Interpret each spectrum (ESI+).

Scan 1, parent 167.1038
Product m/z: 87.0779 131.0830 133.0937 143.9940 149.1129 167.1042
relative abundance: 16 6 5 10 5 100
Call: Tentative composition C8H16NaO2+. It comes off at 1.8 min.

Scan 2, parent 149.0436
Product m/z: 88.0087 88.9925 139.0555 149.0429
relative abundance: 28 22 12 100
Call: Tentative composition C5H9O5+. This scan alone may not settle the call. It comes off at 2.3 min.

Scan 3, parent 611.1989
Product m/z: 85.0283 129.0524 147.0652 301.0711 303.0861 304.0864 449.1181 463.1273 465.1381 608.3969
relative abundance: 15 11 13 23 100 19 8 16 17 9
label: [C4H5O2+] - [C6H11O4+] [C16H13O6+] [C16H15O6+] - [C25H21O8+] - [C22H25O11+] -
Call: Likely formula C28H34O15 ([M+H]+, ion C28H35O15+). Likely class: Flavonoids. Estimated probability 0.73. It comes off at 2.5 min.
Chance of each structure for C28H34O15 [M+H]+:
  Hesperidin, COc1ccc(C2CC(=O)c3c(O)cc(OC4OC(COC5OC(C)C(O)C(O)C5O)C(O)C(O)C4O)cc3O2)cc1O, p=0.26
  Neohesperidin, COc1ccc(C2CC(=O)c3c(O)cc(OC4OC(CO)C(O)C(O)C4OC4OC(C)C(O)C(O)C4O)cc3O2)cc1O, p=0.05
  COc1cc(O)cc(C2CC(=O)c3c(O)cc(OC4OC(CO)C(O)C(O)C4OC4OC(C)C(O)C(O)C4O)cc3O2)c1, p=0.04
  Clematin, COc1cc(C2CC(=O)c3c(O)cc(OC4OC(COC5OC(C)C(O)C(O)C5O)C(O)C(O)C4O)cc3O2)ccc1O, p=0.04
  something else, p=0.61

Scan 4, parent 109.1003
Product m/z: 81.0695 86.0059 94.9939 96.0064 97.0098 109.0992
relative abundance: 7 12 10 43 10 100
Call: Neutral losses: C2H4 to 81.0695. It comes off at 2.0 min.

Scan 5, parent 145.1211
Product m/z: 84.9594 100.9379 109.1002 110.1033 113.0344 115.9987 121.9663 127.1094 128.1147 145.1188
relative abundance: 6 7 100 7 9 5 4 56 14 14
label: - - [C8H13+] - - - - - - -
Call: Likely formula C8H16O2 ([M+H]+, ion C8H17O2+). This scan alone may not settle the call. Estimated probability 0.91. It comes off at 1.9 min.

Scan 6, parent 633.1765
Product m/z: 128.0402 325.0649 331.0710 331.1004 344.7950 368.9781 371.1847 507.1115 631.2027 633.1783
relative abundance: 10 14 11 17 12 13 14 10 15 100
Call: Tentative composition C28H34NaO15+. It comes off at 2.6 min.

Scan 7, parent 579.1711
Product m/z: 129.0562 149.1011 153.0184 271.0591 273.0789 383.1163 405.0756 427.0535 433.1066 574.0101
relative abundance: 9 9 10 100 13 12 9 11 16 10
label: - - [C7H5O4+] [C15H11O5+] [C8H17O10+] [C14H23O12+] - - - -
Call: Likely formula C27H30O14 ([M+H]+, ion C27H31O14+). Estimated probability 0.81. It comes off at 2.6 min.
Chance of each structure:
  Isorhoifolin, CC1OC(OCC2OC(Oc3cc(O)c4c(=O)cc(-c5ccc(O)cc5)oc4c3)C(O)C(O)C2O)C(O)C(O)C1O as [M+H]+, p=0.08
  pelargonidin-3-O-rutinoside, CC1OC(OCC2OC(Oc3cc4c(O)cc(O)cc4[o+]c3-c3ccc(O)cc3)C(O)C(O)C2O)C(O)C(O)C1O as [M]+, p=0.03
  CC1OC(OCC2OC(Oc3ccc(-c4cc(=O)c5c(O)cc(O)cc5o4)cc3)C(O)C(O)C2O)C(O)C(O)C1O as [M+H]+ (in silico), p=0.03
  something else, p=0.86

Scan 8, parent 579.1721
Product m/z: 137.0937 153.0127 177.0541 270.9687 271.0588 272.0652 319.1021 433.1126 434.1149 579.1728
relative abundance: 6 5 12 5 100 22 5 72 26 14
label: - - [C10H9O3+] - [C15H11O5+] - [C13H19O9+] [C21H21O10+] - [C27H31O14+ (precursor)]
Call: Tentatively Isorhoifolin, CC1OC(OCC2OC(Oc3cc(O)c4c(=O)cc(-c5ccc(O)cc5)oc4c3)C(O)C(O)C2O)C(O)C(O)C1O or a related isomer (C27H30O14, [M+H]+). Estimated probability 0.66. It comes off at 2.6 min.
Chance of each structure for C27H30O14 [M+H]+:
  Isorhoifolin, CC1OC(OCC2OC(Oc3cc(O)c4c(=O)cc(-c5ccc(O)cc5)oc4c3)C(O)C(O)C2O)C(O)C(O)C1O, p=0.66
  something else, p=0.34

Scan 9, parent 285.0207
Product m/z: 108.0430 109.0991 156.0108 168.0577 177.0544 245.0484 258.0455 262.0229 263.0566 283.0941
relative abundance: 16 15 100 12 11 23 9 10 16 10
label: - - [C6H6NO2S+] [C7H10N3S+] - - - - - -
Call: Tentatively Sulfaclozine, Nc1ccc(S(=O)(=O)Nc2cncc(Cl)n2)cc1 or a related isomer (C10H9ClN4O2S, [M+H]+). Likely class: Benzene and substituted derivatives. Estimated probability 0.60. It comes off at 2.1 min.
Chance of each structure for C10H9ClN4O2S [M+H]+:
  Sulfachloropyridazine, Nc1ccc(S(=O)(=O)Nc2ccc(Cl)nn2)cc1, p=0.30
  Sulfaclozine, Nc1ccc(S(=O)(=O)Nc2cncc(Cl)n2)cc1, p=0.30
  something else, p=0.40

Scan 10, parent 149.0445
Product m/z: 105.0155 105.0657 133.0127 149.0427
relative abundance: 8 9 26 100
label: - - [C4H5O5+] [C5H9O5+ (precursor)]
Call: Likely formula C5H8O5 ([M+H]+, ion C5H9O5+). This scan alone may not settle the call. Estimated probability 0.80. It comes off at 2.3 min.
Chance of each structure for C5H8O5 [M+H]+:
  Ribono-1,4-lactone, O=C1OC(CO)C(O)C1O, p=0.14
  something else, p=0.86

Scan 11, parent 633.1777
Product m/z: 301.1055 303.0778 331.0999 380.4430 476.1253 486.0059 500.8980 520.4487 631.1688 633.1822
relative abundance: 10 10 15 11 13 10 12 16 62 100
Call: Tentative composition C28H34NaO15+. It comes off at 2.8 min.

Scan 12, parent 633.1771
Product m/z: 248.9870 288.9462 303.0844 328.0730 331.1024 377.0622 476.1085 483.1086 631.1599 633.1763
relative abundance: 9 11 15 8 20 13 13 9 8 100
label: [C7H5O10+] - - - [C14H19O9+] [C19H14NaO7+] - - - [C28H34NaO15+ (precursor)]
Call: Tentative composition C28H34NaO15+. Estimated probability 0.86. It comes off at 2.7 min.
Chance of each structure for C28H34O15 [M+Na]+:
  Hesperidin, COc1ccc(C2CC(=O)c3c(O)cc(OC4OC(COC5OC(C)C(O)C(O)C5O)C(O)C(O)C4O)cc3O2)cc1O, p=0.07
  Clematin, COc1cc(C2CC(=O)c3c(O)cc(OC4OC(COC5OC(C)C(O)C(O)C5O)C(O)C(O)C4O)cc3O2)ccc1O, p=0.05
  something else, p=0.88

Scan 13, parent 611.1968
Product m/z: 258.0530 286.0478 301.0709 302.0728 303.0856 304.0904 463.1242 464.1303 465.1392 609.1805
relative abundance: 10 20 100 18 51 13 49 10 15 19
label: - - [C16H13O6+] - [C16H15O6+] - [C22H23O11+] - [C22H25O11+] -
Call: Likely Hesperidin, COc1ccc(C2CC(=O)c3c(O)cc(OC4OC(COC5OC(C)C(O)C(O)C5O)C(O)C(O)C4O)cc3O2)cc1O or a close isomer (C28H34O15, [M+H]+). Likely class: Flavonoids. Estimated probability 0.82. It comes off at 2.8 min.
Chance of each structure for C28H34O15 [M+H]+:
  Hesperidin, COc1ccc(C2CC(=O)c3c(O)cc(OC4OC(COC5OC(C)C(O)C(O)C5O)C(O)C(O)C4O)cc3O2)cc1O, p=0.35
  Neohesperidin, COc1ccc(C2CC(=O)c3c(O)cc(OC4OC(CO)C(O)C(O)C4OC4OC(C)C(O)C(O)C4O)cc3O2)cc1O, p=0.04
  Clematin, COc1cc(C2CC(=O)c3c(O)cc(OC4OC(COC5OC(C)C(O)C(O)C5O)C(O)C(O)C4O)cc3O2)ccc1O, p=0.04
  COc1ccc(C=CC(=O)c2c(O)cc(OC3OC(CO)C(O)C(O)C3OC3OC(C)C(O)C(O)C3O)cc2O)cc1O, p=0.04
  something else, p=0.53

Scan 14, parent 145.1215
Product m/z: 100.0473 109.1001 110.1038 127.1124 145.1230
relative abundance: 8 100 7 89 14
label: - [C8H13+] - [C8H15O+] [C8H17O2+ (precursor)]
Call: Likely formula C8H16O2 ([M+H]+, ion C8H17O2+). Estimated probability 0.86. It comes off at 1.9 min.
Chance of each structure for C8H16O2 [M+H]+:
  Tetrahydro-2,5-dimethyl-2H-pyranmethanol, CC1CCC(C)(CO)OC1, p=0.13
  something else, p=0.87

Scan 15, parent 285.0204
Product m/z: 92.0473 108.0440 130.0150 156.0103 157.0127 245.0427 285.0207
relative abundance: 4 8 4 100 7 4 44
label: - [C6H6NO+] - [C6H6NO2S+] - - [C10H10ClN4O2S+ (precursor)]
Call: Likely Sulfachloropyridazine, Nc1ccc(S(=O)(=O)Nc2ccc(Cl)nn2)cc1 (C10H9ClN4O2S, [M+H]+). Likely class: Benzene and substituted derivatives. Estimated probability 0.89. It comes off at 2.2 min.
Chance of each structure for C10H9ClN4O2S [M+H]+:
  Sulfachloropyridazine, Nc1ccc(S(=O)(=O)Nc2ccc(Cl)nn2)cc1, p=0.89
  Sulfaclozine, Nc1ccc(S(=O)(=O)Nc2cncc(Cl)n2)cc1, p=0.04
  something else, p=0.07

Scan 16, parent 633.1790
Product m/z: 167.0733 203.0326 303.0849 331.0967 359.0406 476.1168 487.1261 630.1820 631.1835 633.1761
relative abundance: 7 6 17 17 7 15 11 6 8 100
label: - - - - - - [C24H23O11+] - - [C28H34NaO15+ (precursor)]
Call: Tentative composition C28H34NaO15+. Estimated probability 0.89. It comes off at 2.7 min.

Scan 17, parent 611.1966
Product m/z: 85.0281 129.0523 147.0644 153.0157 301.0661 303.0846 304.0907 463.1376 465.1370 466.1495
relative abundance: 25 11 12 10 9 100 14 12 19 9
label: [C4H5O2+] - [C6H11O4+] - - [C16H15O6+] - [C26H23O8+] [C22H25O11+] -
Call: Tentatively Hesperidin, COc1ccc(C2CC(=O)c3c(O)cc(OC4OC(COC5OC(C)C(O)C(O)C5O)C(O)C(O)C4O)cc3O2)cc1O or a related isomer (C28H34O15, [M+H]+). Likely class: Flavonoids. Estimated probability 0.65. It comes off at 2.6 min.
Chance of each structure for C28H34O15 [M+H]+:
  Hesperidin, COc1ccc(C2CC(=O)c3c(O)cc(OC4OC(COC5OC(C)C(O)C(O)C5O)C(O)C(O)C4O)cc3O2)cc1O, p=0.65
  Clematin, COc1cc(C2CC(=O)c3c(O)cc(OC4OC(COC5OC(C)C(O)C(O)C5O)C(O)C(O)C4O)cc3O2)ccc1O, p=0.04
  Neohesperidin, COc1ccc(C2CC(=O)c3c(O)cc(OC4OC(CO)C(O)C(O)C4OC4OC(C)C(O)C(O)C4O)cc3O2)cc1O, p=0.04
  COc1ccc(C=CC(=O)c2c(O)cc(OC3OC(CO)C(O)C(O)C3OC3OC(C)C(O)C(O)C3O)cc2O)cc1O, p=0.03
  something else, p=0.24

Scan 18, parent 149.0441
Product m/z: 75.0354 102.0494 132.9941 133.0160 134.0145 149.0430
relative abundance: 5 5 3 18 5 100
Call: Tentative composition C5H9O5+. It comes off at 2.4 min.

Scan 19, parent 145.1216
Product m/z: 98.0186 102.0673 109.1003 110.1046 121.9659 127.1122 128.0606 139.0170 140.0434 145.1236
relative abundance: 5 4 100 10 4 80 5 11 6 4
label: - - [C8H13+] - - [C8H15O+] - - - [C8H17O2+ (precursor)]
Call: Likely formula C8H16O2 ([M+H]+, ion C8H17O2+). Estimated probability 0.84. It comes off at 1.9 min.
Chance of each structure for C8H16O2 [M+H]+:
  Tetrahydro-2,5-dimethyl-2H-pyranmethanol, CC1CCC(C)(CO)OC1, p=0.13
  something else, p=0.87

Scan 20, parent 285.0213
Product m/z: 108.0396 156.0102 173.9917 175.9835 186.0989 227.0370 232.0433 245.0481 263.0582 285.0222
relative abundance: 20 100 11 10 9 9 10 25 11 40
label: - [C6H6NO2S+] - - - - - - - [C10H10ClN4O2S+ (precursor)]
Call: Tentatively Sulfachloropyridazine, Nc1ccc(S(=O)(=O)Nc2ccc(Cl)nn2)cc1 (C10H9ClN4O2S, [M+H]+). Likely class: Benzene and substituted derivatives. Estimated probability 0.58. It comes off at 2.1 min.
Chance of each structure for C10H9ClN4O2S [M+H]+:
  Sulfachloropyridazine, Nc1ccc(S(=O)(=O)Nc2ccc(Cl)nn2)cc1, p=0.58
  Sulfaclozine, Nc1ccc(S(=O)(=O)Nc2cncc(Cl)n2)cc1, p=0.22
  something else, p=0.20

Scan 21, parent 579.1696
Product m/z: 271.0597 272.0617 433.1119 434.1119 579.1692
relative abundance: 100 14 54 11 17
label: [C15H11O5+] - [C21H21O10+] - [C27H31O14+ (precursor)]
Call: Tentatively Isorhoifolin, CC1OC(OCC2OC(Oc3cc(O)c4c(=O)cc(-c5ccc(O)cc5)oc4c3)C(O)C(O)C2O)C(O)C(O)C1O or a related isomer (C27H30O14, [M+H]+). Estimated probability 0.68. It comes off at 2.7 min.
Chance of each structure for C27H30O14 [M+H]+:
  Isorhoifolin, CC1OC(OCC2OC(Oc3cc(O)c4c(=O)cc(-c5ccc(O)cc5)oc4c3)C(O)C(O)C2O)C(O)C(O)C1O, p=0.68
  something else, p=0.32

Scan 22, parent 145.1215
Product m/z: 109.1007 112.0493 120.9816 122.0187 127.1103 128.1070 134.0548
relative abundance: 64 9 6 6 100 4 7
label: [C8H13+] - - - [C8H15O+] - -
Call: Tentative composition C8H17O2+. Estimated probability 0.81. It comes off at 1.7 min.

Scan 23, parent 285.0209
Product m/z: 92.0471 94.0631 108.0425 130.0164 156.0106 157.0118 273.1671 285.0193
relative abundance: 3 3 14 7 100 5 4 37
label: - - - [C4H5ClN3+] [C6H6NO2S+] - - [C10H10ClN4O2S+ (precursor)]
Call: Likely Sulfachloropyridazine, Nc1ccc(S(=O)(=O)Nc2ccc(Cl)nn2)cc1 (C10H9ClN4O2S, [M+H]+). Likely class: Benzene and substituted derivatives. Estimated probability 0.76. It comes off at 2.3 min.
Chance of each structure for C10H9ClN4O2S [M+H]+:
  Sulfachloropyridazine, Nc1ccc(S(=O)(=O)Nc2ccc(Cl)nn2)cc1, p=0.76
  Sulfaclozine, Nc1ccc(S(=O)(=O)Nc2cncc(Cl)n2)cc1, p=0.11
  something else, p=0.13

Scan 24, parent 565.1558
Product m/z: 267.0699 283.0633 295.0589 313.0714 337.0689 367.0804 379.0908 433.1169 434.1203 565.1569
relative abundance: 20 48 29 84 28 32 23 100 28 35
label: [C9H15O9+] [C9H15O10+] [C17H11O5+] [C17H13O6+] [C19H13O6+] [C20H15O7+] - - - [C26H29O14+ (precursor)]
Call: The ion is C26H29O14+. Estimated probability 1.00. It comes off at 2.2 min.

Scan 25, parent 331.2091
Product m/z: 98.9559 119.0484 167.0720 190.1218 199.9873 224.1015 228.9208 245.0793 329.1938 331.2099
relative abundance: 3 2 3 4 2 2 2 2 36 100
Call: The ion is C15H32NaO6+. This ion alone may not settle the call. It comes off at 2.9 min.

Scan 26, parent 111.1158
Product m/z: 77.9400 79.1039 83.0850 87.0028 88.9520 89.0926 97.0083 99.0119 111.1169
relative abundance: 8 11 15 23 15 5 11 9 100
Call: Tentative composition C8H15+. This scan alone may not settle the call. It comes off at 1.8 min.

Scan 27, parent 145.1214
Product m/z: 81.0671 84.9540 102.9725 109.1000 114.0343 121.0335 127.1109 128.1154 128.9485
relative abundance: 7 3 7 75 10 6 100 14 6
label: - - - [C8H13+] - - [C8H15O+] - -
Call: Likely formula C8H16O2 ([M+H]+, ion C8H17O2+). This scan alone may not settle the call. Estimated probability 0.88. It comes off at 1.8 min.

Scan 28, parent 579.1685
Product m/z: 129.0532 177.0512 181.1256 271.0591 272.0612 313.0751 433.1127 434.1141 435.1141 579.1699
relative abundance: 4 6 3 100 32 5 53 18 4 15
label: [C6H9O3+] - - [C15H11O5+] - [C10H17O11+] [C21H21O10+] - [C17H23O13+] [C27H31O14+ (precursor)]
Call: Tentatively Isorhoifolin, CC1OC(OCC2OC(Oc3cc(O)c4c(=O)cc(-c5ccc(O)cc5)oc4c3)C(O)C(O)C2O)C(O)C(O)C1O or a related isomer (C27H30O14, [M+H]+). Estimated probability 0.66. It comes off at 2.6 min.
Chance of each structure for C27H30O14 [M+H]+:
  Isorhoifolin, CC1OC(OCC2OC(Oc3cc(O)c4c(=O)cc(-c5ccc(O)cc5)oc4c3)C(O)C(O)C2O)C(O)C(O)C1O, p=0.66
  something else, p=0.34

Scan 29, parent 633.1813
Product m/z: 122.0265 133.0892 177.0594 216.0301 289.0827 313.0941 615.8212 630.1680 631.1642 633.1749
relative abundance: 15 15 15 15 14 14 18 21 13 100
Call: Tentative composition C28H34NaO15+. This scan alone may not settle the call. It comes off at 2.6 min.

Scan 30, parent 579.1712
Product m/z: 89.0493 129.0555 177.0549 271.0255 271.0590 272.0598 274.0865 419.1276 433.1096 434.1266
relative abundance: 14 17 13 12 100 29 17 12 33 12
label: - [C6H9O3+] [C10H9O3+] - [C15H11O5+] - - - [C21H21O10+] -
Call: Likely formula C27H30O14 ([M+H]+, ion C27H31O14+). Likely class: Flavonoids. Estimated probability 0.83. It comes off at 2.6 min.

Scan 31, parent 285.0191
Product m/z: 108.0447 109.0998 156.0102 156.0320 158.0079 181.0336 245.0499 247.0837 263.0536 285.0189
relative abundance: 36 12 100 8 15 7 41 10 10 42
label: [C6H6NO+] - [C6H6NO2S+] [C6H7ClN3+] - - - - - [C10H10ClN4O2S+ (precursor)]
Call: Tentatively Sulfachloropyridazine, Nc1ccc(S(=O)(=O)Nc2ccc(Cl)nn2)cc1 (C10H9ClN4O2S, [M+H]+). Likely class: Benzene and substituted derivatives. Estimated probability 0.58. It comes off at 2.2 min.
Chance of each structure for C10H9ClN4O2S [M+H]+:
  Sulfachloropyridazine, Nc1ccc(S(=O)(=O)Nc2ccc(Cl)nn2)cc1, p=0.58
  Sulfaclozine, Nc1ccc(S(=O)(=O)Nc2cncc(Cl)n2)cc1, p=0.27
  something else, p=0.15

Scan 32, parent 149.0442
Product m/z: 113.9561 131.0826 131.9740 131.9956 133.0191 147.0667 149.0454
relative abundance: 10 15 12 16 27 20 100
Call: Tentative composition C5H9O5+. This scan alone may not settle the call. It comes off at 2.3 min.

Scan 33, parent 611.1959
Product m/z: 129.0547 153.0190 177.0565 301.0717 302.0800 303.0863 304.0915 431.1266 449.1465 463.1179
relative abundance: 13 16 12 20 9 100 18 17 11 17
label: [C6H9O3+] [C7H5O4+] - [C16H13O6+] - [C16H15O6+] - - - -
Call: Tentatively Hesperidin, COc1ccc(C2CC(=O)c3c(O)cc(OC4OC(COC5OC(C)C(O)C(O)C5O)C(O)C(O)C4O)cc3O2)cc1O or a related isomer (C28H34O15, [M+H]+). Likely class: Flavonoids. Estimated probability 0.65. It comes off at 2.6 min.
Chance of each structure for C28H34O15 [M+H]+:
  Hesperidin, COc1ccc(C2CC(=O)c3c(O)cc(OC4OC(COC5OC(C)C(O)C(O)C5O)C(O)C(O)C4O)cc3O2)cc1O, p=0.65
  Clematin, COc1cc(C2CC(=O)c3c(O)cc(OC4OC(COC5OC(C)C(O)C(O)C5O)C(O)C(O)C4O)cc3O2)ccc1O, p=0.04
  Neohesperidin, COc1ccc(C2CC(=O)c3c(O)cc(OC4OC(CO)C(O)C(O)C4OC4OC(C)C(O)C(O)C4O)cc3O2)cc1O, p=0.04
  COc1ccc(C=CC(=O)c2c(O)cc(OC3OC(CO)C(O)C(O)C3OC3OC(C)C(O)C(O)C3O)cc2O)cc1O, p=0.03
  something else, p=0.24

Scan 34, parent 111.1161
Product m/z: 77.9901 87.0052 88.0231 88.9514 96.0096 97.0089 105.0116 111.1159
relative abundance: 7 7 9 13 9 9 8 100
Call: Tentative composition C8H15+. This scan alone may not settle the call. It comes off at 1.8 min.

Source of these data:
Sample origin: Citrus sinensis
Mass spectrometer: maXis 4G
Material: leaf
Strain: Valencia orange
Extract: ethanol
Study: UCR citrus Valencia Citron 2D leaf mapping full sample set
